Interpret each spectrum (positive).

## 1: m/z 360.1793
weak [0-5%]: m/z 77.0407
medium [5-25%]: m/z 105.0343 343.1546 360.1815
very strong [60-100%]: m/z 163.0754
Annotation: Losses from the precursor: NH3 to 343.1546. Main product ions: 343.1546 C20H23O5+, 163.0754 C10H11O2+, 105.0343 C7H5O+. Tentatively Di(propylene glycol) dibenzoate, CC(COCC(C)OC(=O)c1ccccc1)OC(=O)c1ccccc1 or a related isomer (C20H22O5, [M+NH4]+). (p = 0.58). tR 55 s.
Chance of each structure for C20H22O5 [M+NH4]+: Di(propylene glycol) dibenzoate, CC(COCC(C)OC(=O)c1ccccc1)OC(=O)c1ccccc1: 40% | 3-(3-benzoyloxypropoxy)propyl benzoate, O=C(OCCCOCCCOC(=O)c1ccccc1)c1ccccc1: 8% | 2-(2-benzoyloxypropoxy)propyl benzoate, CC(COC(=O)c1ccccc1)OCC(C)OC(=O)c1ccccc1: 4% | 2-(1-benzoyloxypropan-2-yloxy)propyl benzoate, CC(COC(=O)c1ccccc1)OC(C)COC(=O)c1ccccc1: 3% | not listed: 45%

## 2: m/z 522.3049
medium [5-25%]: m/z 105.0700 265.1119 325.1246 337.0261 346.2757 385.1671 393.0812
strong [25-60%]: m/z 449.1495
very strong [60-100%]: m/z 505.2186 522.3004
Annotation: Losses from the precursor: C6H8O6 to 346.2757. By mass alone: 105.0700 C8H9+. tR 61 s.

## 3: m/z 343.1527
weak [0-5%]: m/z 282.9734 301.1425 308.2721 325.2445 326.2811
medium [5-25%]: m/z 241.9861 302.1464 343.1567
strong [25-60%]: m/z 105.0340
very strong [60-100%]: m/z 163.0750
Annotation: Tentative formulas, best first: C20H23O5+, score 0.67. Under C20H23O5+: peaks explained: 163.0750 C10H11O2+, 105.0340 C7H5O+. tR 60 s.

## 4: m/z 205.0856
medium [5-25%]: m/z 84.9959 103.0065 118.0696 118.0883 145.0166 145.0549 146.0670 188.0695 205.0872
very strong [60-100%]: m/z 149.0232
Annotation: Losses from the precursor: C4H8 to 149.0232. [M+H-H2O]+ of C12H14O4; best candidate, uncertain: Monobutyl phthalate, CCCCOC(=O)c1ccccc1C(=O)O. Likely class: Benzene and substituted derivatives. (p = 0.64). tR 65 s.
Chance of each structure for C12H14O4 [M+H-H2O]+: Monobutyl phthalate, CCCCOC(=O)c1ccccc1C(=O)O: 64% | Diethyl phthalate, CCOC(=O)c1ccccc1C(=O)OCC: 4% | not listed: 32%

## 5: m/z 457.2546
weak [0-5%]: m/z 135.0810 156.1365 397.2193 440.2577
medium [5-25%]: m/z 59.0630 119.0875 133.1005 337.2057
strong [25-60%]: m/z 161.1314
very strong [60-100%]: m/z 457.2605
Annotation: By mass alone: 135.0810 C9H11O+. tR 64 s.

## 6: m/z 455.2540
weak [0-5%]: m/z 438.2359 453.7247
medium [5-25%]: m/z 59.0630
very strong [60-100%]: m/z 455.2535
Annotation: The ion is C26H35N2O5+. Another ion of the same compound would help confirm this. tR 56 s.

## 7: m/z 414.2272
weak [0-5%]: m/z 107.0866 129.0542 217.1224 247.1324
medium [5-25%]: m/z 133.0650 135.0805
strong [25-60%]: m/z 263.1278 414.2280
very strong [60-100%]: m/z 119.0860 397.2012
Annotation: Losses from the precursor: NH3 to 397.2012. Main product ions: 397.2012 C24H29O5+, 263.1278 C15H19O4+, 119.0860 C9H11+. Ion C24H32NO5+, likely [M+NH4]+ of C24H28O5; structure open. (p = 0.88). tR 56 s.

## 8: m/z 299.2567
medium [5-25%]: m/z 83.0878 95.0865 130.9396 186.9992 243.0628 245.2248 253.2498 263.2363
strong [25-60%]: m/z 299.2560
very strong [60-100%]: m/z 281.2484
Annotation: Losses from the precursor: 2 H2O to 263.2363. Ion C18H35O3+, likely [M+H]+ of C18H34O3; structure open. A better scan would help confirm this. (p = 0.74). tR 60 s.
Chance of each structure for C18H34O3 [M+H]+: 10-Oxooctadecanoic acid, CCCCCCCCC(=O)CCCCCCCCC(=O)O: 10% | 12-Oxooctadecanoic acid, CCCCCCC(=O)CCCCCCCCCCC(=O)O: 6% | 4-Oxooctadecanoic acid, CCCCCCCCCCCCCCC(=O)CCC(=O)O: 3% | not listed: 81%

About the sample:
Organism: Mus musculus
Medium: high fat diet for 10 weeks
Genotype: wild type
Material: liver
Method: QTOF positive mode
Data set: Metabolomics Workbench ST000683 - GNPS - Untargeted Lipidomics for hepatic lipid profile wild type versus knockout
Keywords: Metabolomics Workbench, ST000683, MS analysis
